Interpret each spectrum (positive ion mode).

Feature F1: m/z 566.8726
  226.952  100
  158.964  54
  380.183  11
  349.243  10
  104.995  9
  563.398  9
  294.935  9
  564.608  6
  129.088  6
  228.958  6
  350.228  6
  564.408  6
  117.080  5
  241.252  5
Likely inorganic or metal-containing ion. Confidence 0.80. RT 39.0 min.

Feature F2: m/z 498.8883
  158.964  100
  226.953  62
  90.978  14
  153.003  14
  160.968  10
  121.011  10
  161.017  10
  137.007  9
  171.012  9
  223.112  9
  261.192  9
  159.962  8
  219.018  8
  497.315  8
Likely inorganic or metal-containing ion. Confidence 0.80. RT 39.3 min.

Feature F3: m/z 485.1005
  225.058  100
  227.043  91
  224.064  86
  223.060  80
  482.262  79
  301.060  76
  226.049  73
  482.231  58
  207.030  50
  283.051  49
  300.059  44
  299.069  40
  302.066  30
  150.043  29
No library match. No confident formula. RT 39.4 min.

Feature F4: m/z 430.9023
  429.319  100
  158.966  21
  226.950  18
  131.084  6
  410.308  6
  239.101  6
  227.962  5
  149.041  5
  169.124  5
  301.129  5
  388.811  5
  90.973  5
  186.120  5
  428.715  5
Likely inorganic or metal-containing ion. A better scan would help confirm this. Confidence 0.78. RT 39.6 min.

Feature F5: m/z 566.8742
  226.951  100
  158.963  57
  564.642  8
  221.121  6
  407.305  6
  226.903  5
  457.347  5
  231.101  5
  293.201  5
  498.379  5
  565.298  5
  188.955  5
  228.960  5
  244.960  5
Likely inorganic or metal-containing ion. Confidence 0.80. RT 39.7 min.

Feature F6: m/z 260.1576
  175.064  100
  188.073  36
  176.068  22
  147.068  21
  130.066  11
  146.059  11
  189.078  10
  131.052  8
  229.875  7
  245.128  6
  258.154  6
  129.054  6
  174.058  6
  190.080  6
Reads as calcium adduct ion (CaC14H24N2+). Confidence 0.55. RT 39.8 min.

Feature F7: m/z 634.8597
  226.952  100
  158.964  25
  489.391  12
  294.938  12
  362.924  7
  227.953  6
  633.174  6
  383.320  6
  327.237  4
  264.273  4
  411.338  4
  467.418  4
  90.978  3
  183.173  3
Likely inorganic or metal-containing ion. Confidence 0.80. RT 39.9 min.

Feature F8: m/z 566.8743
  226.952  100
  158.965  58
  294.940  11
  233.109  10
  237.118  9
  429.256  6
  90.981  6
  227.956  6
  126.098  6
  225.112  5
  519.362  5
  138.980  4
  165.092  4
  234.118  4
Likely inorganic or metal-containing ion. Confidence 0.80. RT 40.4 min.

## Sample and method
Organism: Pseudomonas aeruginosa
Mass spectrometer: maXis
Preparation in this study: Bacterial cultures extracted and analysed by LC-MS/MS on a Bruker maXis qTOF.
Genotype: wild type
Strain: PAO1
Data set: Paeruginosa PAO1 - PhzF2 metabolomics
